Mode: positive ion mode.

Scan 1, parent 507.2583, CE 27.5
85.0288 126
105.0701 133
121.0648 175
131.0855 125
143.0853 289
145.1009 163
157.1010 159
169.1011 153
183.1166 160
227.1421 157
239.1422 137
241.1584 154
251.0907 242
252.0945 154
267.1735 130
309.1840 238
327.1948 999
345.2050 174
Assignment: Tentative composition C27H39O9+. (p = 0.83).
Peak assignments: 85.0288 C4H5O2+; 105.0701 C8H9+; 121.0648 C8H9O+; 131.0855 C10H11+; 143.0853 C11H11+; 145.1009 C11H13+; 157.1010 C12H13+; 169.1011 C13H13+; 183.1166 C14H15+; 239.1422 C17H19O+; 241.1584 C17H21O+; 251.0907 C13H15O5+; 252.0945 C20H12+•; 327.1948 C21H27O3+

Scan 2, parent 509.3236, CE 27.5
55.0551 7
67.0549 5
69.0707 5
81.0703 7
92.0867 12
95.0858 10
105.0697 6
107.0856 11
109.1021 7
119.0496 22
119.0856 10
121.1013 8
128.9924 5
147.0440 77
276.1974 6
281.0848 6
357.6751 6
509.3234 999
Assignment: Tentative composition C30H46NaO5+. (p = 0.61).
Peak assignments: 55.0551 C4H7+; 67.0549 C5H7+; 69.0707 C5H9+; 81.0703 C6H9+; 95.0858 C7H11+; 105.0697 C8H9+; 107.0856 C8H11+; 109.1021 C8H13+; 119.0496 C8H7O+; 119.0856 C9H11+; 121.1013 C9H13+; 147.0440 C9H7O2+; 509.3234 C30H46NaO5+ precursor

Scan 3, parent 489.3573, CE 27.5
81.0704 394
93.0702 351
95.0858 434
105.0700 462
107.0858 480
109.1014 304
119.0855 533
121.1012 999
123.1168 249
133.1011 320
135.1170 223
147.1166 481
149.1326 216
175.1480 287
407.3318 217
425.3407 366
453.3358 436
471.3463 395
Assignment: Ion C30H49O5+, likely [M+H]+ of C30H48O5; structure open. Likely class: Prenol lipids. (p = 0.94).
Chance of each structure for C30H48O5 [M+H]+: euscaphic acid, CC1CCC2(C(=O)O)CCC3(C)C(=CCC4C5(C)CC(O)C(O)C(C)(C)C5CCC43C)C2C1(C)O: 11%; Asiatic Acid, CC1CCC2(C(=O)O)CCC3(C)C(=CCC4C5(C)CC(O)C(O)C(C)(CO)C5CCC43C)C2C1C: 9%; CC1CC(C(=O)O)C2CCC3(C)C(=CCC4C5(C)CC(O)C(O)C(C)(CO)C5CCC43C)C2C1C: 5%; CC1CCC2(C(=O)O)CCC3(C)C(=CCC4C5(C)CCC(O)(O)C(C)(CO)C5CCC43C)C2C1C: 3%; arjunic acid, CC1(C)CCC2(C(=O)O)CCC3(C)C(=CCC4C5(C)CC(O)C(O)C(C)(C)C5CCC43C)C2C1O: 3%; something else: 69%
Peak assignments: 81.0704 C6H9+; 93.0702 C7H9+; 95.0858 C7H11+; 105.0700 C8H9+; 107.0858 C8H11+; 109.1014 C8H13+; 119.0855 C9H11+; 121.1012 C9H13+; 123.1168 C9H15+; 133.1011 C10H13+; 135.1170 C10H15+; 147.1166 C11H15+; 149.1326 C11H17+; 175.1480 C13H19+; 407.3318 C29H43O+ (CH6O4 lost); 425.3407 C29H45O2+ (CH2O2 + H2O lost); 453.3358 C30H45O3+ (2 H2O lost); 471.3463 C30H47O4+ (H2O lost)

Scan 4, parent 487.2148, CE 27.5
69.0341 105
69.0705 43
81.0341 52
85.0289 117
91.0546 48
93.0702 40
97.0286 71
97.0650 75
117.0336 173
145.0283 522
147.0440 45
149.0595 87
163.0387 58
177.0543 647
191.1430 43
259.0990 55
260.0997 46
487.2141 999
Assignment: Tentative composition C21H36NaO11+. The call may need more than this one scan. (p = 0.78).
Peak assignments: 69.0341 C4H5O+; 69.0705 C5H9+; 81.0341 C5H5O+; 85.0289 C4H5O2+; 91.0546 C7H7+; 93.0702 C7H9+; 97.0286 C5H5O2+; 97.0650 C6H9O+; 117.0336 C8H5O+; 145.0283 C9H5O2+; 147.0440 C9H7O2+; 149.0595 C9H9O2+; 163.0387 C9H7O3+; 177.0543 C10H9O3+; 191.1430 C13H19O+; 487.2141 C21H36NaO11+ precursor

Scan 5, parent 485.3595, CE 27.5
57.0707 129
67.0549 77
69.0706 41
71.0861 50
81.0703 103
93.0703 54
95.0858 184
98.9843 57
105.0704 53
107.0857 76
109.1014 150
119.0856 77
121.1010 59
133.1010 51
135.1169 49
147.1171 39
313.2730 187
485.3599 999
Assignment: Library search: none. Formula candidates: C29H50NaO4+ 0.10. Fragments with one fitting formula: 147.1171 C11H15+, 135.1169 C10H15+, 133.1010 C10H13+, 121.1010 C9H13+, 119.0856 C9H11+, 109.1014 C8H13+, 107.0857 C8H11+, 105.0704 C8H9+, 95.0858 C7H11+, 93.0703 C7H9+, 81.0703 C6H9+.

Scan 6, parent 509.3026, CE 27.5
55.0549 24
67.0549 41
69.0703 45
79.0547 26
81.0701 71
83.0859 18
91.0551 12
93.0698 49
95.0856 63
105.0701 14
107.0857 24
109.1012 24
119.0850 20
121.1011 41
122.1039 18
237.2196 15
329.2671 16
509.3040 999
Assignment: Ion C30H46KO4+, likely [M+K]+ of C30H46O4; structure open. (p = 0.86).
Peak assignments: 55.0549 C4H7+; 67.0549 C5H7+; 69.0703 C5H9+; 79.0547 C6H7+; 81.0701 C6H9+; 83.0859 C6H11+; 91.0551 C7H7+; 93.0698 C7H9+; 95.0856 C7H11+; 105.0701 C8H9+; 107.0857 C8H11+; 109.1012 C8H13+; 119.0850 C9H11+; 121.1011 C9H13+; 509.3040 C30H46KO4+ precursor

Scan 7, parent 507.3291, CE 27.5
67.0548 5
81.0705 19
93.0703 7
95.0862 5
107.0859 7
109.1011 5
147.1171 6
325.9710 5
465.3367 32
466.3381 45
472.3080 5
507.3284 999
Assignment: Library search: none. No formula scored well. Fragments with one fitting formula: 147.1171 C11H15+, 109.1011 C8H13+, 107.0859 C8H11+, 93.0703 C7H9+, 81.0705 C6H9+, 67.0548 C5H7+.

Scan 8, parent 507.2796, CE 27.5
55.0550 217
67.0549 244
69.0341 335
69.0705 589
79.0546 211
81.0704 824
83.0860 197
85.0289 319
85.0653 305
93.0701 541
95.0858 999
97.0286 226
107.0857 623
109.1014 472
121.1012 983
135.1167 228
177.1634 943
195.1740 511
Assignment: Ion C24H43O11+, likely [M+H]+ of C24H42O11; structure open. (p = 0.84).
Peak assignments: 55.0550 C4H7+; 67.0549 C5H7+; 69.0341 C4H5O+; 69.0705 C5H9+; 79.0546 C6H7+; 81.0704 C6H9+; 83.0860 C6H11+; 85.0289 C4H5O2+; 85.0653 C5H9O+; 93.0701 C7H9+; 95.0858 C7H11+; 97.0286 C5H5O2+; 107.0857 C8H11+; 109.1014 C8H13+; 121.1012 C9H13+; 135.1167 C10H15+; 177.1634 C13H21+; 195.1740 C13H23O+

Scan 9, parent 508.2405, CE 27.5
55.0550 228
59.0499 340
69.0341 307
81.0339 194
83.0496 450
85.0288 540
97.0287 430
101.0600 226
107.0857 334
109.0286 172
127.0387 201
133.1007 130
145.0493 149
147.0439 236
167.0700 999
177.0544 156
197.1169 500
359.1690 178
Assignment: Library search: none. No formula scored well. Fragments with one fitting formula: 127.0387 C6H7O3+, 109.0286 C6H5O2+, 107.0857 C8H11+, 101.0600 C5H9O2+, 97.0287 C5H5O2+, 85.0288 C4H5O2+, 83.0496 C5H7O+, 81.0339 C5H5O+.

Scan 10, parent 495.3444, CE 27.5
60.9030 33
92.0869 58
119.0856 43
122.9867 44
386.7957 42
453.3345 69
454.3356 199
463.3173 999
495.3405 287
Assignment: Tentative composition C30H48NaO4+. (p = 0.86).
Peak assignments: 119.0856 C9H11+; 453.3345 C28H46NaO3+ (C2H2O lost); 463.3173 C29H44NaO3+ (CH4O lost); 495.3405 C30H48NaO4+ precursor

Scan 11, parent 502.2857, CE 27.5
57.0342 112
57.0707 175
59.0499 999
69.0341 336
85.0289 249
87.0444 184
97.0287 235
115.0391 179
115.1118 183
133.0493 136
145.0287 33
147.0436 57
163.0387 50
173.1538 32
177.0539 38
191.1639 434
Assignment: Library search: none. No formula scored well. Fragments with one fitting formula: 115.1118 C7H15O+, 115.0391 C5H7O3+, 97.0287 C5H5O2+, 87.0444 C4H7O2+, 85.0289 C4H5O2+.

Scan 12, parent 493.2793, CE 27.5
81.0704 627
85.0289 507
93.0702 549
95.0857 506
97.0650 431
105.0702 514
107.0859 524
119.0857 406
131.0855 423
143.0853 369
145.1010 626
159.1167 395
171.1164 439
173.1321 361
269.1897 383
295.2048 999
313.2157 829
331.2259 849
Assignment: The ion is C27H41O8+. Likely class: Steroids and steroid derivatives. (p = 0.99).
Peak assignments: 81.0704 C6H9+; 85.0289 C4H5O2+; 93.0702 C7H9+; 95.0857 C7H11+; 97.0650 C6H9O+; 105.0702 C8H9+; 107.0859 C8H11+; 119.0857 C9H11+; 131.0855 C10H11+; 143.0853 C11H11+; 145.1010 C11H13+; 159.1167 C12H15+; 171.1164 C13H15+; 173.1321 C13H17+; 269.1897 C19H25O+; 313.2157 C21H29O2+; 331.2259 C21H31O3+

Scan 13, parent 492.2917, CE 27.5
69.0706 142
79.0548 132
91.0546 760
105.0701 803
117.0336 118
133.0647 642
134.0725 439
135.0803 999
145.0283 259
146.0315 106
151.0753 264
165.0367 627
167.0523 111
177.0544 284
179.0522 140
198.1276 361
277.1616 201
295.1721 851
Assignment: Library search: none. No formula scored well. Fragments with one fitting formula: 135.0803 C9H11O+, 105.0701 C8H9+, 91.0546 C7H7+, 79.0548 C6H7+. Commonly read as 91.0546 (benzyl or tropylium), though other structures fit.

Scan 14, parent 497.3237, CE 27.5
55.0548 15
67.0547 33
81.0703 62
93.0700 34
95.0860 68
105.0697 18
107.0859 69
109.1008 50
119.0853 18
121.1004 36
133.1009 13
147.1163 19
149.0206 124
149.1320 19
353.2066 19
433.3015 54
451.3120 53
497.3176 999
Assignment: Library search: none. No formula scored well. Fragments with one fitting formula: 133.1009 C10H13+, 119.0853 C9H11+, 109.1008 C8H13+, 107.0859 C8H11+, 105.0697 C8H9+, 95.0860 C7H11+, 93.0700 C7H9+, 81.0703 C6H9+, 67.0547 C5H7+.

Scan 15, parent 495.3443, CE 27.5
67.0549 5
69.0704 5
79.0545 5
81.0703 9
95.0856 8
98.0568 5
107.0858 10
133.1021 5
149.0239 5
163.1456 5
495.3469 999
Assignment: Tentative composition C30H48NaO4+. (p = 0.85).
Peak assignments: 67.0549 C5H7+; 69.0704 C5H9+; 79.0545 C6H7+; 81.0703 C6H9+; 95.0856 C7H11+; 107.0858 C8H11+; 133.1021 C10H13+; 149.0239 C8H5O3+; 495.3469 C30H48NaO4+ precursor

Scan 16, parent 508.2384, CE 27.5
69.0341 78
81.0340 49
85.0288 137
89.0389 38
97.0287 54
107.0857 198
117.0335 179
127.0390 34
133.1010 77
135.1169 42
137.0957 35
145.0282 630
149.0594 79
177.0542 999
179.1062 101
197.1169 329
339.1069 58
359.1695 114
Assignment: Tentative composition C22H38NO12+. (p = 0.61).
Peak assignments: 69.0341 C4H5O+; 81.0340 C5H5O+; 85.0288 C4H5O2+; 97.0287 C5H5O2+; 107.0857 C8H11+; 117.0335 C8H5O+; 133.1010 C10H13+; 135.1169 C10H15+; 145.0282 C9H5O2+; 149.0594 C9H9O2+; 177.0542 C10H9O3+; 179.1062 C11H15O2+; 197.1169 C11H17O3+; 359.1695 C17H27O8+

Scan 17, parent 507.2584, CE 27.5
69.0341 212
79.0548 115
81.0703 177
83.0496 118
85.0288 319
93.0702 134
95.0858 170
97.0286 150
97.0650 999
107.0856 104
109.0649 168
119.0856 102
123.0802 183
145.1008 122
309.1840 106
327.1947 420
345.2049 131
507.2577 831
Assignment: Tentative composition C27H39O9+. (p = 0.57).
Peak assignments: 69.0341 C4H5O+; 79.0548 C6H7+; 81.0703 C6H9+; 83.0496 C5H7O+; 85.0288 C4H5O2+; 93.0702 C7H9+; 95.0858 C7H11+; 97.0286 C5H5O2+; 97.0650 C6H9O+; 107.0856 C8H11+; 109.0649 C7H9O+; 119.0856 C9H11+; 123.0802 C8H11O+; 145.1008 C11H13+; 327.1947 C21H27O3+; 507.2577 C27H39O9+ precursor

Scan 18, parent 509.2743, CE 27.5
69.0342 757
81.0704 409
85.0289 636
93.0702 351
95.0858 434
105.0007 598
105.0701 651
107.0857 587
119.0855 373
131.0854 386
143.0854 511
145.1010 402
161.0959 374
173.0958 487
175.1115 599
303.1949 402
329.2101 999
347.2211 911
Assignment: Ion C27H41O9+, likely [M+H]+ of C27H40O9; structure open. (p = 0.84).
Peak assignments: 69.0342 C4H5O+; 81.0704 C6H9+; 85.0289 C4H5O2+; 93.0702 C7H9+; 95.0858 C7H11+; 105.0701 C8H9+; 107.0857 C8H11+; 119.0855 C9H11+; 131.0854 C10H11+; 143.0854 C11H11+; 145.1010 C11H13+; 161.0959 C11H13O+; 173.0958 C12H13O+; 175.1115 C12H15O+; 303.1949 C19H27O3+; 347.2211 C21H31O4+

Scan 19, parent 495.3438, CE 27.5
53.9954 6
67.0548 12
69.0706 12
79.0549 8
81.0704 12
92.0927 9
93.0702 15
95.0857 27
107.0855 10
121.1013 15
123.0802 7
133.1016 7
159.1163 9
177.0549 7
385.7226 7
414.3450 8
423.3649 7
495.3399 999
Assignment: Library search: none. No formula scored well. Fragments with one fitting formula: 133.1016 C10H13+, 123.0802 C8H11O+, 121.1013 C9H13+, 107.0855 C8H11+, 95.0857 C7H11+, 93.0702 C7H9+, 81.0704 C6H9+, 67.0548 C5H7+.

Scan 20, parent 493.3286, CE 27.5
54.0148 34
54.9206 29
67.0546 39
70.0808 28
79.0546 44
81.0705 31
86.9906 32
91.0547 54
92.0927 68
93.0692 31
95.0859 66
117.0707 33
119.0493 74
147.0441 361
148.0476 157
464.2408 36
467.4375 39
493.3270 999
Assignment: Tentative composition C30H46NaO4+. (p = 0.74).
Peak assignments: 67.0546 C5H7+; 79.0546 C6H7+; 81.0705 C6H9+; 91.0547 C7H7+; 93.0692 C7H9+; 95.0859 C7H11+; 117.0707 C9H9+; 119.0493 C8H7O+; 147.0441 C9H7O2+; 493.3270 C30H46NaO4+ precursor

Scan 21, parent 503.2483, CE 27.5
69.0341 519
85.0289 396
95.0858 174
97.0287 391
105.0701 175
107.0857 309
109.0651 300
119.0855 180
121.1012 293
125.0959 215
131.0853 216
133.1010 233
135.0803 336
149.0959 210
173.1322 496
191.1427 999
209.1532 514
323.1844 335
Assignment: Ion C24H39O11+, likely [M+H]+ of C24H38O11; structure open. (p = 0.83).
Peak assignments: 69.0341 C4H5O+; 85.0289 C4H5O2+; 95.0858 C7H11+; 97.0287 C5H5O2+; 105.0701 C8H9+; 107.0857 C8H11+; 109.0651 C7H9O+; 119.0855 C9H11+; 121.1012 C9H13+; 125.0959 C8H13O+; 131.0853 C10H11+; 133.1010 C10H13+; 135.0803 C9H11O+; 149.0959 C10H13O+; 173.1322 C13H17+; 191.1427 C13H19O+; 209.1532 C13H21O2+

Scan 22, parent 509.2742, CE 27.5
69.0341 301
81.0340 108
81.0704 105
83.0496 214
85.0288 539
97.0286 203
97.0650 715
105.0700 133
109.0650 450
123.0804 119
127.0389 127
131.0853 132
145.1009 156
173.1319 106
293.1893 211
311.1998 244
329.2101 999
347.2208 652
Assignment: Ion C27H41O9+, likely [M+H]+ of C27H40O9; structure open. Likely class: Steroids and steroid derivatives. (p = 0.99).
Peak assignments: 69.0341 C4H5O+; 81.0340 C5H5O+; 81.0704 C6H9+; 83.0496 C5H7O+; 85.0288 C4H5O2+; 97.0286 C5H5O2+; 97.0650 C6H9O+; 105.0700 C8H9+; 109.0650 C7H9O+; 123.0804 C8H11O+; 127.0389 C6H7O3+; 131.0853 C10H11+; 145.1009 C11H13+; 173.1319 C13H17+; 311.1998 C21H27O2+; 347.2208 C21H31O4+

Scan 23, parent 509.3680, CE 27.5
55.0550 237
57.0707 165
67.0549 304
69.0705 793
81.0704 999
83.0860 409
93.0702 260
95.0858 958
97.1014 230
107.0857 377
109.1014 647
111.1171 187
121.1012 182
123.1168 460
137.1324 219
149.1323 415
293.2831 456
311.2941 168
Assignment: Tentative composition C26H53O9+. (p = 0.58).
Peak assignments: 55.0550 C4H7+; 57.0707 C4H9+; 67.0549 C5H7+; 69.0705 C5H9+; 81.0704 C6H9+; 83.0860 C6H11+; 93.0702 C7H9+; 95.0858 C7H11+; 97.1014 C7H13+; 107.0857 C8H11+; 109.1014 C8H13+; 111.1171 C8H15+; 121.1012 C9H13+; 123.1168 C9H15+; 137.1324 C10H17+; 149.1323 C11H17+; 311.2941 C20H39O2+

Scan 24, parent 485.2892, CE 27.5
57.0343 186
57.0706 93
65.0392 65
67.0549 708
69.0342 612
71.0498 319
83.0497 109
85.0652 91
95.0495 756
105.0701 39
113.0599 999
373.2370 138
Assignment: Ion C29H41O6+, likely [M+H]+ of C29H40O6; structure open. (p = 0.76).
Peak assignments: 57.0343 C3H5O+; 57.0706 C4H9+; 65.0392 C5H5+; 67.0549 C5H7+; 69.0342 C4H5O+; 71.0498 C4H7O+; 83.0497 C5H7O+; 85.0652 C5H9O+; 95.0495 C6H7O+; 113.0599 C6H9O2+; 373.2370 C23H33O4+

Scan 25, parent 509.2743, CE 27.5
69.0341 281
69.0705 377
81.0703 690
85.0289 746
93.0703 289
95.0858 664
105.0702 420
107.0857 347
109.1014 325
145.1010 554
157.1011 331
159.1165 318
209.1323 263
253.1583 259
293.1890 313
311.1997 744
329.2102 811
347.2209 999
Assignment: Ion C27H41O9+, likely [M+H]+ of C27H40O9; structure open. Likely class: Steroids and steroid derivatives. (p = 0.83).
Peak assignments: 69.0341 C4H5O+; 69.0705 C5H9+; 81.0703 C6H9+; 85.0289 C4H5O2+; 93.0703 C7H9+; 95.0858 C7H11+; 105.0702 C8H9+; 107.0857 C8H11+; 109.1014 C8H13+; 145.1010 C11H13+; 157.1011 C12H13+; 159.1165 C12H15+; 209.1323 C16H17+; 253.1583 C18H21O+; 311.1997 C21H27O2+; 347.2209 C21H31O4+

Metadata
Source given for the study: Crataegus pinnatifida
Instrument: Q Exactive
Title: Reference metabolome of Crataegus pinnatifida, several tissues, redundant spectra removed
